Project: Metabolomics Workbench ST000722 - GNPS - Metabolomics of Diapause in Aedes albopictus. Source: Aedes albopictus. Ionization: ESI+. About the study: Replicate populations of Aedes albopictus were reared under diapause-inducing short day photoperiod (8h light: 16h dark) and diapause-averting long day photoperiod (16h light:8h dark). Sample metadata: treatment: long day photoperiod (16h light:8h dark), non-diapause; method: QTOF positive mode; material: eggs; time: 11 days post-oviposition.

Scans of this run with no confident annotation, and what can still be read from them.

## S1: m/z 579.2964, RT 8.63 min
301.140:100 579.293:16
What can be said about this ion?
Ion formula probably C32H44NaO8+. This scan alone may not settle the call.
Peaks:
  579.293 = C32H44NaO8+ precursor
  301.140 = C16H22NaO4+

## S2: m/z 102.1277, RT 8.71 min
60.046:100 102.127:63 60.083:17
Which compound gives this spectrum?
Ion formula probably C6H16N+.

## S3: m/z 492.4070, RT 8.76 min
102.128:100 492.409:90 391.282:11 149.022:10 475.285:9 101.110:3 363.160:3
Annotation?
By mass alone: 102.128 C6H16N+. Tentative formulas, best first: C30H54NO4+ (50% of fragment height). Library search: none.

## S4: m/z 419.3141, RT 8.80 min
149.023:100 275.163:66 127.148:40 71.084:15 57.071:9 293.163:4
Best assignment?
[M+H]+ of C26H42O4; probably Diisononyl phthalate, CC(C)CCCCCCOC(=O)c1ccccc1C(=O)OCCCCCCC(C)C or a near isomer. Class: Benzene and substituted derivatives.
Ranked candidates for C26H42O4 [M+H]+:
  Diisononyl phthalate, CC(C)CCCCCCOC(=O)c1ccccc1C(=O)OCCCCCCC(C)C (75%)
  Bis(3,5,5-trimethylhexyl) phthalate, CC(CCOC(=O)c1ccccc1C(=O)OCCC(C)CC(C)(C)C)CC(C)(C)C (8%)
  not listed (17%)
Peaks:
  275.163 = C17H23O3+
  149.023 = C8H5O3+
  127.148 = C9H19+
  71.084 = C5H11+
  57.071 = C4H9+

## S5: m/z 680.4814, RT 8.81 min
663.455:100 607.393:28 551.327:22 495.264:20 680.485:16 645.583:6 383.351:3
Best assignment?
[M+NH4]+ of C42H63O4P, probably Tris(2,4-di-tert-butylphenyl)phosphate, CC(C)(C)c1ccc(OP(=O)(Oc2ccc(C(C)(C)C)cc2C(C)(C)C)Oc2ccc(C(C)(C)C)cc2C(C)(C)C)c(C(C)(C)C)c1. Class: Organic phosphoric acids and derivatives.
Ranked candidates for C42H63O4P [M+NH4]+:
  Tris(2,4-di-tert-butylphenyl)phosphate, CC(C)(C)c1ccc(OP(=O)(Oc2ccc(C(C)(C)C)cc2C(C)(C)C)Oc2ccc(C(C)(C)C)cc2C(C)(C)C)c(C(C)(C)C)c1 (73%)
  tris(3,5-ditert-butylphenyl) phosphate, CC(C)(C)c1cc(OP(=O)(Oc2cc(C(C)(C)C)cc(C(C)(C)C)c2)Oc2cc(C(C)(C)C)cc(C(C)(C)C)c2)cc(C(C)(C)C)c1 (4%)
  not listed (23%)
Peaks:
  680.485 = C42H67NO4P+ precursor
  663.455 = C42H64O4P+ loss of NH3
  607.393 = C38H56O4P+ loss of C4H11N
  551.327 = C34H48O4P+
  495.264 = C30H40O4P+

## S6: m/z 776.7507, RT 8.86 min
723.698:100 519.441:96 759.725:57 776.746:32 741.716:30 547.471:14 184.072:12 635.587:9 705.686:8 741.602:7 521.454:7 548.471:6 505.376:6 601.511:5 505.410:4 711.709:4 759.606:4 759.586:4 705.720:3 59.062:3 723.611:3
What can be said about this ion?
Ion C50H98NO4+, likely [M+NH4]+ of C50H94O4; structure open. Class: Fatty Acyls.
Ranked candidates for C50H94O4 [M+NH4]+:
  32-[(9Z,12Z)-octadeca-9,12-dienoyl]oxydotriacontanoic acid, CCCCCC=CCC=CCCCCCCCC(=O)OCCCCCCCCCCCCCCCCCCCCCCCCCCCCCCCC(=O)O (18%)
  not listed (82%)
Peaks:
  776.746 = C50H98NO4+ precursor
  759.725 = C50H95O4+ loss of NH3
  741.716 = C50H93O3+ loss of H2O + NH3
  723.698 = C50H91O2+ loss of 2 H2O + NH3
  705.686 = C50H89O+ loss of H9NO3
  521.454 = C33H61O4+
  184.072 = C9H12O4+•

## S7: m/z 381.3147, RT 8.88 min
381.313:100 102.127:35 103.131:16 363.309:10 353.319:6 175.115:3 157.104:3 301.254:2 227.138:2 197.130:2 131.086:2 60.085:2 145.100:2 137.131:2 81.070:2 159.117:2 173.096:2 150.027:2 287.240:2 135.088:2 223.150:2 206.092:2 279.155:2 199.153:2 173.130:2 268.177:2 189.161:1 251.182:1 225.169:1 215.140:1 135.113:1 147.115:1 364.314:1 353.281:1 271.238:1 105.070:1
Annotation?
Neutral losses: CO to 353.319. By mass alone: 131.086 C10H11+, 102.127 C6H16N+. Formula: undetermined. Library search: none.

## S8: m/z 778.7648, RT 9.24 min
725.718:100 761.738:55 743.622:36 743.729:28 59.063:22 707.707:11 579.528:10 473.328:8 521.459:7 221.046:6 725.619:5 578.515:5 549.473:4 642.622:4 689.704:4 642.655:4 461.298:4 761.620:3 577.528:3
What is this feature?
Ion C50H100NO4+, likely [M+NH4]+ of C50H96O4; structure open. Class: Fatty Acyls.
Peaks:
  761.738 = C50H97O4+ loss of NH3
  743.729 = C50H95O3+ loss of H2O + NH3
  725.718 = C50H93O2+ loss of 2 H2O + NH3
  707.707 = C50H91O+ loss of H9NO3

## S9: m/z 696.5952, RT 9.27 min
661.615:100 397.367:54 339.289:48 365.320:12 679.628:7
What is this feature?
Ion C45H78NO4+, likely [M+NH4]+ of C45H74O4; structure open. Class: Steroids and steroid derivatives. This scan alone may not settle the call.
Peaks:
  397.367 = C25H49O3+
  365.320 = C27H41+
  339.289 = C21H39O3+

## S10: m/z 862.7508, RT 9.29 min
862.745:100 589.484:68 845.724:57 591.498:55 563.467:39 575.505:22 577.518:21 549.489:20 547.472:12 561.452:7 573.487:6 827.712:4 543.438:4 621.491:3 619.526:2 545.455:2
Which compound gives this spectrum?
Ion C53H100NO7+, likely [M+NH4]+ of C53H96O7; structure open. Class: Glycerolipids.
Peaks:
  862.745 = C53H100NO7+ precursor
  845.724 = C53H97O7+ loss of NH3
  827.712 = C53H95O6+ loss of H2O + NH3
  591.498 = C37H67O5+
  589.484 = C37H65O5+
  577.518 = C37H69O4+
  575.505 = C37H67O4+
  573.487 = C37H65O4+
  563.467 = C35H63O5+
  561.452 = C35H61O5+
  549.489 = C35H65O4+
  547.472 = C35H63O4+

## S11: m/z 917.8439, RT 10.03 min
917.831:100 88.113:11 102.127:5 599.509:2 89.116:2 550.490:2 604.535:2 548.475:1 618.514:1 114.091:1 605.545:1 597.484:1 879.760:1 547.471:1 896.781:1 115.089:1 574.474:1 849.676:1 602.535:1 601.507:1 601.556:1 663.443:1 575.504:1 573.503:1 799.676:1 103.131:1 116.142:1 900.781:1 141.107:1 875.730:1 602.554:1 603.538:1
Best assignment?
Ion formula probably C58H110NO6+. The selected precursor is its M+1 isotope peak.

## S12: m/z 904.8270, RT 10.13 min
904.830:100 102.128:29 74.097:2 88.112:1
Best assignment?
Ion formula probably C57H110NO6+.

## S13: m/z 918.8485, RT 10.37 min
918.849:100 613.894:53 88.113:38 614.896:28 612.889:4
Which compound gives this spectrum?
Ion formula probably C58H112NO6+.

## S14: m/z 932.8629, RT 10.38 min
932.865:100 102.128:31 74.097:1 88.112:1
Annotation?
Ion formula probably C59H114NO6+. This scan alone may not settle the call.

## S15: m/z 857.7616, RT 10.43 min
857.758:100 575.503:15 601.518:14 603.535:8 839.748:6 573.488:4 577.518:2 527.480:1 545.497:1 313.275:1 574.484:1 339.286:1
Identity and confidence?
Ion formula probably C55H101O6+.
Peaks:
  857.758 = C55H101O6+ precursor
  839.748 = C55H99O5+ loss of H2O
  603.535 = C39H71O4+
  601.518 = C39H69O4+
  577.518 = C37H69O4+
  575.503 = C37H67O4+
  573.488 = C37H65O4+
  527.480 = C36H63O2+

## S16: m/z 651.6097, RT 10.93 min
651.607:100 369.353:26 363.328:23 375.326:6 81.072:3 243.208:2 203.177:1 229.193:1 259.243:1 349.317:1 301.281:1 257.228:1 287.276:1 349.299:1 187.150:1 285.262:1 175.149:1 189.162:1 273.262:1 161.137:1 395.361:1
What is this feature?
Tentatively the lipid CE 18:1 (C45H78O2, [M+H]+).
Peaks:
  651.607 = C45H79O2+ precursor
  375.326 = C25H43O2+
  369.353 = C27H45+
  363.328 = C24H43O2+
  259.243 = C19H31+
  243.208 = C18H27+
  229.193 = C17H25+
